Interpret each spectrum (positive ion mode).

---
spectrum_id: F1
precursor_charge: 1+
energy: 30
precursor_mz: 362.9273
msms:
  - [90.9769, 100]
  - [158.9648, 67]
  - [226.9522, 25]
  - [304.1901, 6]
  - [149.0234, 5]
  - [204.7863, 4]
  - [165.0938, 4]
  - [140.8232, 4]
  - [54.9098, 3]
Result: Likely salt cluster ion: C5H5O10Na6+. tR 479 s.

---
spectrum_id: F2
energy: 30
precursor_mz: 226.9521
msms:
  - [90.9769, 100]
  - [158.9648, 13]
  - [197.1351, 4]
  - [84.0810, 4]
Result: Likely salt cluster ion: C3H3O6Na4+. tR 479 s.

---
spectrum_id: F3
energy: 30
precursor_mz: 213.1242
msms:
  - [70.0653, 100, "C4H8N+ (loss of C6H9NO3)"]
  - [213.1239, 56, "C10H17N2O3+ precursor"]
  - [116.0709, 29, "C5H10NO2+ (loss of C5H7NO)"]
Result: [M+H]+ of C10H16N2O3; a weak lead is Pro-Pro, O=C(O)C1CCCN1C(=O)C1CCCN1 or something close to it. Class: Carboxylic acids and derivatives. tR 480 s.
Structure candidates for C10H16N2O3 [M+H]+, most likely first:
- Pro-Pro, O=C(O)C1CCCN1C(=O)C1CCCN1 0.61
- something else 0.39

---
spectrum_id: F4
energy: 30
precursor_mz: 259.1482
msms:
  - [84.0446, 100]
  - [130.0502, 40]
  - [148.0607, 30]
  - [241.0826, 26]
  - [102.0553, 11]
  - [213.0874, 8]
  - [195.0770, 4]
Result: Fragments with one fitting formula: 102.0553 C4H8NO2+, 84.0446 C4H6NO+. Commonly read as 84.0446 (glutamate or glutamine fragment), though other structures fit. No formula scored well. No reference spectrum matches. tR 480 s.

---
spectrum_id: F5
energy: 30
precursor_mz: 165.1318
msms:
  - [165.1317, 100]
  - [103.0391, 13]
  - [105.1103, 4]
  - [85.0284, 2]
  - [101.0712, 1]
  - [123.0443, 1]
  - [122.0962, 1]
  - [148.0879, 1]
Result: Losses from the precursor: C2H4O2 to 105.1103. No formula scored well. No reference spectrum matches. tR 481 s.

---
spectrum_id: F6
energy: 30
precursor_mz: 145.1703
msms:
  - [121.9665, 100]
  - [100.1124, 100, "C6H14N+ (loss of C2H7N)"]
  - [58.0655, 82, "C3H8N+ (loss of C5H13N)"]
  - [145.1704, 9, "C8H21N2+ precursor"]
  - [62.9293, 7]
  - [72.0809, 5, "C4H10N+ (loss of C4H11N)"]
  - [53.9653, 4]
Result: Ion C8H21N2+, likely [M+H]+ of C8H20N2; structure open. Class: Organonitrogen compounds. tR 482 s.
Structure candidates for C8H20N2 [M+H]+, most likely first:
- 1-N,1-N,3-N,3-N-tetramethylbutane-1,3-diamine, CC(CCN(C)C)N(C)C 0.12
- 1-N,3-N-diethylbutane-1,3-diamine, CCNCCC(C)NCC 0.03
- something else 0.85

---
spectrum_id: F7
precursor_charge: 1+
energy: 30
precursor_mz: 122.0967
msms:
  - [122.0968, 100, "C8H12N+ precursor"]
  - [79.0545, 1, "C6H7+ (loss of C2H5N)"]
  - [104.0712, 1]
  - [94.0656, 1, "C6H8N+ (loss of C2H4)"]
  - [76.1031, 1]
Result: Ion C8H12N+, likely [M+H]+ of C8H11N; structure open. tR 482 s.
Structure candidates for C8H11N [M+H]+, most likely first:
- N-ethylaniline, CCNc1ccccc1 0.14
- 2-Ethylaniline, CCc1ccccc1N 0.06
- something else 0.80

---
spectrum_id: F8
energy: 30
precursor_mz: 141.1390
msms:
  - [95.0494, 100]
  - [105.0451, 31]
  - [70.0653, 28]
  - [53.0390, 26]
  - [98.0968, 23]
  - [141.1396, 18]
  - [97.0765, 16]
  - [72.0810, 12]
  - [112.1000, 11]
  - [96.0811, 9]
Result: Ion C8H17N2+, likely [M+H]+ of C8H16N2; structure open. The spectrum may be mixed. tR 482 s.

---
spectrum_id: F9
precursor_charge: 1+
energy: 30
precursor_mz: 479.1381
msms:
  - [479.1377, 100, "C17H28NaO14+ precursor"]
  - [347.0952, 5, "C12H20NaO10+ (loss of C5H8O4)"]
  - [317.0855, 2, "C11H18NaO9+ (loss of C6H10O5)"]
  - [153.1018, 1]
  - [63.0824, 1]
Result: Best ion formula, uncertain: C17H28NaO14+. tR 482 s.

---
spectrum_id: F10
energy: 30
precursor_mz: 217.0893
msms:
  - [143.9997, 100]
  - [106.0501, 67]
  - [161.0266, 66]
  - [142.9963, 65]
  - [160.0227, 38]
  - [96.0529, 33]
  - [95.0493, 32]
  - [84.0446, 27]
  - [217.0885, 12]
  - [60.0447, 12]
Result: Likely magnesium adduct ion: MgC4H16N3O4Na+. tR 483 s.

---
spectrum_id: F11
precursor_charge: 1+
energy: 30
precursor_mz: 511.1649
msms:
  - [511.1645, 100, "C18H32NaO15+ precursor"]
  - [379.1221, 8, "C13H24NaO11+ (loss of C5H8O4)"]
  - [200.1770, 2]
  - [317.0839, 1]
  - [304.1672, 1]
  - [200.1578, 1]
Result: Best ion formula, uncertain: C18H32NaO15+. Class: Organooxygen compounds. tR 483 s.
Structure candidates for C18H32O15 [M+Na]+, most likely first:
- COC1OC(CO)C(OC2OC(CO)C(O)C(O)C2OC2OCC(O)C(O)C2O)C(O)C1O 0.27
- COC1OC(COC2OC(CO)C(O)C(OC3OC(CO)C(O)C3O)C2O)C(O)C(O)C1O 0.07
- COC1OC(COC2OC(CO)C(O)C(O)C2O)C(O)C(O)C1OC1OCC(O)C(O)C1O 0.06
- COC1OC(COC2OC(CO)C(O)C(O)C2OC2OC(CO)C(O)C2O)C(O)C(O)C1O 0.04
- something else 0.56

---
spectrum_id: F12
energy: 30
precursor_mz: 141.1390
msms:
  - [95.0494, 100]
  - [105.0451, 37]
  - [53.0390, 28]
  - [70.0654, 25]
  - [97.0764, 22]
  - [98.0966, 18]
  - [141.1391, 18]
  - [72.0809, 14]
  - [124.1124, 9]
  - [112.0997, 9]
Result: Ion C8H17N2+, likely [M+H]+ of C8H16N2; structure open. Some main peaks are unassigned, so the spectrum may be mixed. The spectrum may be mixed. tR 486 s.

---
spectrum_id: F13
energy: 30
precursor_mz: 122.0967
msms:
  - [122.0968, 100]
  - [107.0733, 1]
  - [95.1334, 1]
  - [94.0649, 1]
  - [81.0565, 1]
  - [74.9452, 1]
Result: Ion C8H12N+, likely [M+H]+ of C8H11N; structure open. tR 486 s.

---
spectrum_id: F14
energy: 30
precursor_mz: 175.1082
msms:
  - [72.0810, 100, "C4H10N+ (loss of C3H5NO3)"]
  - [55.0547, 3]
Result: [M+H]+ of C7H14N2O3; probably Gly-Val, CC(C)C(NC(=O)CN)C(=O)O or a near isomer. Class: Carboxylic acids and derivatives. tR 486 s.
Structure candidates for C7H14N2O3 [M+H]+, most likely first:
- Gly-Val, CC(C)C(NC(=O)CN)C(=O)O 0.77
- something else 0.23

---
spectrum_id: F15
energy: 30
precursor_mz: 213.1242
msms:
  - [70.0654, 100, "C4H8N+ (loss of C6H9NO3)"]
  - [213.1248, 55, "C10H17N2O3+ precursor"]
  - [116.0710, 27, "C5H10NO2+ (loss of C5H7NO)"]
  - [84.0446, 14, "C4H6NO+ (loss of C6H11NO2)"]
  - [141.0007, 10]
  - [130.0504, 6, "C5H8NO3+ (loss of C5H9N)"]
  - [158.0276, 6]
  - [167.0820, 4]
Result: [M+H]+ of C10H16N2O3; a weak lead is Pro-Pro, O=C(O)C1CCCN1C(=O)C1CCCN1 or something close to it. Class: Carboxylic acids and derivatives. tR 487 s.
Structure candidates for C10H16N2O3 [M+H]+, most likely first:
- Pro-Pro, O=C(O)C1CCCN1C(=O)C1CCCN1 0.59
- something else 0.41

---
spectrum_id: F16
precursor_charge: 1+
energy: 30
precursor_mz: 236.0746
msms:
  - [219.0476, 100, "C12H11O2S+ (loss of NH3)"]
  - [198.8046, 28]
  - [141.0009, 27, "C6H5O2S+ (loss of C6H9N)"]
  - [218.1033, 22]
  - [95.0496, 11, "C6H7O+ (loss of C6H7NOS)"]
  - [218.1396, 8]
  - [236.0754, 8, "C12H14NO2S+ precursor"]
  - [149.8719, 6]
  - [140.9487, 6]
  - [199.0862, 6]
Result: Best ion formula, uncertain: C12H14NO2S+. tR 487 s.

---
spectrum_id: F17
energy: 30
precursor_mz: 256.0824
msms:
  - [124.0397, 100, "C6H6NO2+ (loss of C5H8O4)"]
  - [133.0498, 6, "C5H9O4+ (loss of C6H5NO2)"]
Result: Likely ribosylnicotinic acid, O=C([O-])c1ccc[n+](C2OC(CO)C(O)C2O)c1 (C11H14NO6, [M]+). Class: Organooxygen compounds. tR 488 s.
Structure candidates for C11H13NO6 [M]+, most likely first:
- ribosylnicotinic acid, O=C([O-])c1ccc[n+](C2OC(CO)C(O)C2O)c1 0.83
- something else 0.17

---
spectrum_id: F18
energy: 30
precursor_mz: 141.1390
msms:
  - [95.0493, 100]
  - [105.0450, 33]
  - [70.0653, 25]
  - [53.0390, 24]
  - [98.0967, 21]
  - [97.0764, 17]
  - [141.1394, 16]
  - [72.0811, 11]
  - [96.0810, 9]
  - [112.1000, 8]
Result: Ion C8H17N2+, likely [M+H]+ of C8H16N2; structure open. Some main peaks are unassigned, so the spectrum may be mixed. The spectrum may be mixed. tR 489 s.

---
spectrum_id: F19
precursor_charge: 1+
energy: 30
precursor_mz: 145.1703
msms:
  - [121.9666, 100]
  - [100.1123, 87, "C6H14N+ (loss of C2H7N)"]
  - [58.0655, 58, "C3H8N+ (loss of C5H13N)"]
  - [62.9292, 13]
  - [145.1702, 7, "C8H21N2+ precursor"]
  - [72.0810, 5, "C4H10N+ (loss of C4H11N)"]
  - [113.8519, 4]
Result: Ion C8H21N2+, likely [M+H]+ of C8H20N2; structure open. tR 489 s.
Structure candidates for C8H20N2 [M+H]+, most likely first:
- 1-N,1-N,3-N,3-N-tetramethylbutane-1,3-diamine, CC(CCN(C)C)N(C)C 0.12
- 1-N,3-N-diethylbutane-1,3-diamine, CCNCCC(C)NCC 0.03
- something else 0.85

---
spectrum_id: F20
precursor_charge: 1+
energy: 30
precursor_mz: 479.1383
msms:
  - [479.1370, 100, "C17H28NaO14+ precursor"]
  - [347.0955, 4, "C12H20NaO10+ (loss of C5H8O4)"]
  - [365.1056, 2, "C12H22NaO11+ (loss of C5H6O3)"]
  - [317.0850, 2, "C11H18NaO9+ (loss of C6H10O5)"]
Result: Ion C17H28NaO14+, likely [M+Na]+ of C17H28O14; structure open. tR 490 s.

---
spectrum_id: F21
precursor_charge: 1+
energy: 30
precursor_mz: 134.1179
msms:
  - [72.0810, 100, "C4H10N+ (loss of C2H6O2)"]
  - [134.1180, 5, "C6H16NO2+ precursor"]
  - [92.0598, 4]
Result: Ion C6H16NO2+, likely [M+H]+ of C6H15NO2; structure open. tR 490 s.
Structure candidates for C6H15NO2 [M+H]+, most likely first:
- 2-(2-(Dimethylamino)ethoxy)ethanol, CN(C)CCOCCO 0.19
- 2-(3-amino-2-methylpropoxy)ethanol, CC(CN)COCCO 0.03
- something else 0.78

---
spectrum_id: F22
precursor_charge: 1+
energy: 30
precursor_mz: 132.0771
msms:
  - [90.0552, 100, "C3H8NO2+ (loss of CH2N2)"]
  - [132.0771, 64, "C4H10N3O2+ precursor"]
  - [87.0555, 3]
Result: Likely Creatine, CN(CC(=O)O)C(=N)N (C4H9N3O2, [M+H]+). tR 490 s.
Structure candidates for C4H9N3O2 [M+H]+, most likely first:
- Creatine, CN(CC(=O)O)C(=N)N 0.86
- something else 0.14

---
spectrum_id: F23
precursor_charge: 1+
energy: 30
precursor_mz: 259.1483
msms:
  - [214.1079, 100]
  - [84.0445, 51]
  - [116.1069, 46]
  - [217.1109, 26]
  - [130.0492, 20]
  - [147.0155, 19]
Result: Fragments with one fitting formula: 116.1069 C6H14NO+, 84.0445 C4H6NO+. Commonly read as 84.0445 (glutamate or glutamine fragment), though other structures fit. No formula scored well. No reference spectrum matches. tR 491 s.

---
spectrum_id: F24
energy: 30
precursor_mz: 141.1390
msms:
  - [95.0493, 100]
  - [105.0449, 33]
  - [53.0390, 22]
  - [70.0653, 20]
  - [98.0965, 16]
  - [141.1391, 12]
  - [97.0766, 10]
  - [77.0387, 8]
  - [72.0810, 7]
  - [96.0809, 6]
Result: Ion C8H17N2+, likely [M+H]+ of C8H16N2; structure open. Some main peaks are unassigned, so the spectrum may be mixed. The spectrum may be mixed. tR 493 s.

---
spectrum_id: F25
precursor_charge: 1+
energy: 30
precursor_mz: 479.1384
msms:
  - [479.1382, 100, "C17H28NaO14+ precursor"]
  - [347.0959, 5, "C12H20NaO10+ (loss of C5H8O4)"]
  - [317.0859, 1, "C11H18NaO9+ (loss of C6H10O5)"]
  - [203.1225, 1]
Result: Ion C17H28NaO14+, likely [M+Na]+ of C17H28O14; structure open. tR 495 s.

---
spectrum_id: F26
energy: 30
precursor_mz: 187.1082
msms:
  - [116.0709, 100, "C5H10NO2+ (loss of C3H5NO)"]
  - [187.1088, 17, "C8H15N2O3+ precursor"]
  - [70.0653, 15, "C4H8N+ (loss of C4H7NO3)"]
  - [119.9758, 5]
  - [88.0220, 3]
Result: [M+H]+ of C8H14N2O3; probably Alanyl-proline, CC(N)C(=O)N1CCCC1C(=O)O or a near isomer. Class: Carboxylic acids and derivatives. tR 495 s.
Structure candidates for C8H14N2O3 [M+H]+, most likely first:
- Alanyl-proline, CC(N)C(=O)N1CCCC1C(=O)O 0.74
- something else 0.26

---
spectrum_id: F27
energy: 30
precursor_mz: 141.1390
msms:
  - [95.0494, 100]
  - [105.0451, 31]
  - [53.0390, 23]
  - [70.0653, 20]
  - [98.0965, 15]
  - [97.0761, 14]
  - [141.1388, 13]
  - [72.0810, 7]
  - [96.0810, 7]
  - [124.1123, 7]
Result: Ion C8H17N2+, likely [M+H]+ of C8H16N2; structure open. Some main peaks are unassigned, so the spectrum may be mixed. The spectrum may be mixed. tR 497 s.

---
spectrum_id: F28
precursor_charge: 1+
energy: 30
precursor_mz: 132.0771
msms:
  - [90.0552, 100, "C3H8NO2+ (loss of CH2N2)"]
  - [132.0772, 58, "C4H10N3O2+ precursor"]
  - [102.9267, 3]
Result: Ion C4H10N3O2+, likely [M+H]+ of C4H9N3O2; structure open. tR 497 s.
Structure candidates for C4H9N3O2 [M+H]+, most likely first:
- Creatine, CN(CC(=O)O)C(=N)N 0.34
- 2-carbamimidamidopropanoic acid, CC(NC(=N)N)C(=O)O 0.10
- something else 0.56

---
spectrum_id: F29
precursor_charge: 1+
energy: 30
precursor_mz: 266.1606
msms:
  - [266.1607, 100, "C11H24NO6+ precursor"]
  - [104.1073, 16, "C5H14NO+ (loss of C6H10O5)"]
  - [87.0443, 2, "C4H7O2+ (loss of C7H17NO4)"]
  - [207.0659, 2]
  - [249.0494, 1]
Result: Ion C11H24NO6+, likely [M]+ of C11H24NO6; structure open. tR 498 s.
Structure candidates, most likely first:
- C[N+](C)(C)CCOC1OC(CO)C(O)C(O)C1O as [M]+ 0.46
- 5-aminopentyl beta-mannopyranoside, NCCCCCOC1OC(CO)C(O)C(O)C1O as [M+H]+ 0.09
- C[N+](C)(C)CCOCC1OC(O)C(O)C(O)C1O as [M]+ 0.04
- something else 0.41

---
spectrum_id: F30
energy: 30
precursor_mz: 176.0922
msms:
  - [176.0923, 100, "C7H14NO4+ precursor"]
  - [116.0709, 71, "C5H10NO2+ (loss of C2H4O2)"]
  - [98.0604, 50, "C5H8NO+ (loss of C2H6O3)"]
  - [87.0443, 44, "C4H7O2+ (loss of C3H7NO2)"]
  - [140.0711, 23, "C7H10NO2+ (loss of 2 H2O)"]
  - [90.0552, 16, "C3H8NO2+ (loss of C4H6O2)"]
  - [118.0863, 6, "C5H12NO2+ (loss of C2H2O2)"]
  - [158.0822, 4, "C7H12NO3+ (loss of H2O)"]
  - [130.0864, 4, "C6H12NO2+ (loss of CH2O2)"]
  - [133.0100, 2]
Result: Likely Spermidic acid, O=C(O)CCCNCCC(=O)O (C7H13NO4, [M+H]+). Class: Carboxylic acids and derivatives. tR 498 s.
Structure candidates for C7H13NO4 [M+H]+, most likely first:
- Spermidic acid, O=C(O)CCCNCCC(=O)O 0.71
- something else 0.29

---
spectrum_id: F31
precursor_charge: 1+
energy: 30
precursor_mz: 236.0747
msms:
  - [219.0481, 100, "C12H11O2S+ (loss of NH3)"]
  - [141.0007, 31, "C6H5O2S+ (loss of C6H9N)"]
  - [81.0335, 16, "C5H5O+ (loss of C7H9NOS)"]
  - [116.0122, 7]
  - [117.1187, 6]
  - [157.0791, 6]
  - [50.0145, 6]
Result: Best ion formula, uncertain: C12H14NO2S+. tR 499 s.

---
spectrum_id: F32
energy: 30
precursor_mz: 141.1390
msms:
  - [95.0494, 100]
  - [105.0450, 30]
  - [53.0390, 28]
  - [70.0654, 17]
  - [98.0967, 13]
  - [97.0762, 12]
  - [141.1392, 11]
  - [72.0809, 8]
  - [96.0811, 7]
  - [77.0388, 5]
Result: Ion C8H17N2+, likely [M+H]+ of C8H16N2; structure open. Some main peaks are unassigned, so the spectrum may be mixed. The spectrum may be mixed. tR 500 s.

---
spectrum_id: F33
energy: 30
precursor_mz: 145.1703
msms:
  - [121.9665, 100]
  - [100.1123, 73, "C6H14N+ (loss of C2H7N)"]
  - [58.0655, 62, "C3H8N+ (loss of C5H13N)"]
  - [62.9292, 17]
  - [145.1696, 7, "C8H21N2+ precursor"]
  - [72.0806, 6, "C4H10N+ (loss of C4H11N)"]
  - [103.9557, 5]
  - [88.0653, 4]
Result: Ion C8H21N2+, likely [M+H]+ of C8H20N2; structure open. Class: Organonitrogen compounds. tR 500 s.
Structure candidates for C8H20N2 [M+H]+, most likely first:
- 1-N,1-N,3-N,3-N-tetramethylbutane-1,3-diamine, CC(CCN(C)C)N(C)C 0.12
- 1-N,3-N-diethylbutane-1,3-diamine, CCNCCC(C)NCC 0.03
- something else 0.85

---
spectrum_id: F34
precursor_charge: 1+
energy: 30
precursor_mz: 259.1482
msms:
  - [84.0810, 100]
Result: Fragments with one fitting formula: 84.0810 C5H10N+. Commonly read as 84.0810 (lysine or pipecolate immonium), though other structures fit. Candidate ion formulas, none certain: C12H23N2O2S+ 0.89. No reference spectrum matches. tR 502 s.

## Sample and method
Species: Homo sapiens
Instrument: Thermo Q Exactive Plus Orbitrap
Time: time point 14
Material: jejunum lumen supernatant
Method: HILIC, positive mode
This injection: factor: Time point 14
Study: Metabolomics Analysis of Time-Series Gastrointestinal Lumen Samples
